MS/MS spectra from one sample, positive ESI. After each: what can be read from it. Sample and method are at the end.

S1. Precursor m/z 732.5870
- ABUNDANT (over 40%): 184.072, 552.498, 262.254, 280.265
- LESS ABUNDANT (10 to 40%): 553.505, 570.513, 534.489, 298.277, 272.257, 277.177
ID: A weak lead: PC O-33:1, C41H82NO7P, [M+H]+. Observed at 11.7 min.
Fragment ions: 184.072 = C5H15NO4P+ | 262.254 = C18H32N+ | 272.257 = C16H34NO2+ | 277.177 = C17H25O3+ | 280.265 = C18H34NO+ | 298.277 = C18H36NO2+ | 534.489 = C34H64NO3+ | 552.498 = C34H66NO4+

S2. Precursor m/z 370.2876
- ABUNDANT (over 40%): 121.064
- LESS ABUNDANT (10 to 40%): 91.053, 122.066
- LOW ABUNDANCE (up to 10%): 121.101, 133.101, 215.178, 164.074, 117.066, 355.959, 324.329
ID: Tentative composition C23H36N3O+. Observed at 6.5 min.
Fragment ions: 91.053 = C7H7+ | 121.064 = C8H9O+ | 121.101 = C9H13+ | 133.101 = C10H13+ | 215.178 = C16H23+

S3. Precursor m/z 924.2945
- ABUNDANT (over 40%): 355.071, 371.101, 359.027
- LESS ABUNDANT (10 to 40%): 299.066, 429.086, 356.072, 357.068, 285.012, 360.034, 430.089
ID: Likely siloxane background ion. Observed at 15.1 min.

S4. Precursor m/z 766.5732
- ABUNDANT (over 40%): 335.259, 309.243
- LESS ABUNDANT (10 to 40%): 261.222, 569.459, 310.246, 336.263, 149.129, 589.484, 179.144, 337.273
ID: Tentative composition C44H81NO7P+. Observed at 12.7 min.
Fragment ions: 179.144 = C12H19O+ | 261.222 = C18H29O+ | 309.243 = C19H33O3+ | 335.259 = C21H35O3+ | 337.273 = C21H37O3+

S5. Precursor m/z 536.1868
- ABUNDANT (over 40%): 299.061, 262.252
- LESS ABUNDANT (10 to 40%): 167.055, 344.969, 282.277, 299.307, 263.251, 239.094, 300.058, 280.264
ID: Likely siloxane background ion. Observed at 14.5 min.

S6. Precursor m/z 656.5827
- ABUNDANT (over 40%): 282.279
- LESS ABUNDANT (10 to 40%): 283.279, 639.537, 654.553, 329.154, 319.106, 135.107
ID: Tentative composition C39H78NO6+. Observed at 14.7 min.

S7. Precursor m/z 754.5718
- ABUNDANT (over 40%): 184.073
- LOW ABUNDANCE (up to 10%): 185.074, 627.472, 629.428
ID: Tentative composition C43H81NO7P+. Observed at 11.7 min.
Fragment ions: 184.073 = C5H15NO4P+ | 627.472 = C36H68O6P+

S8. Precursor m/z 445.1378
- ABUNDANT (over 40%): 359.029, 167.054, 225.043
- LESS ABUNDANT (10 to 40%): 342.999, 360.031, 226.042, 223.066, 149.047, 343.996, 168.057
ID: Likely siloxane background ion. Observed at 12.6 min.

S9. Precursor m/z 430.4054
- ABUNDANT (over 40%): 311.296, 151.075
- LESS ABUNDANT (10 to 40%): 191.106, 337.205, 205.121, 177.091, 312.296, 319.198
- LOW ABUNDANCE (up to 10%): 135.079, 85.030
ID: Tentative composition C29H52NO+. The call may need more than this one scan. Much of the strong signal is not assigned to this ion. Observed at 8.1 min.

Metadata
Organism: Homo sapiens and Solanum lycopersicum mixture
MS platform: maXis
Serum percent: 0
Extract: 70/30 methanol/water, SPE Oasis HLB
Material: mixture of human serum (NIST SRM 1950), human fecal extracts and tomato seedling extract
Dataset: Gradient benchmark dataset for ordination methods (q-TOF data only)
